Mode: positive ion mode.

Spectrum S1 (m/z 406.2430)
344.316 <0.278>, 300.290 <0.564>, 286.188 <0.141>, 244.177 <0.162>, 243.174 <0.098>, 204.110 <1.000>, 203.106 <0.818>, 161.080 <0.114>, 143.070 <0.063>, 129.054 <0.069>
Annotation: Low-mass fragments fit 161.080 C7H13O4+, 143.070 C7H11O3+, 129.054 C6H9O3+. No confident formula. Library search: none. RT = 12.8 min

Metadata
Source given for the study: environmental samples
Acquired on: Q Exactive
Preparation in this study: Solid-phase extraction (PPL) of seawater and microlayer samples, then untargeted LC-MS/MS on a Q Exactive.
Setting: seaspray mesocosm
Material: sea surface microlayer
Extract: solid-phase extraction (PPL)
Study: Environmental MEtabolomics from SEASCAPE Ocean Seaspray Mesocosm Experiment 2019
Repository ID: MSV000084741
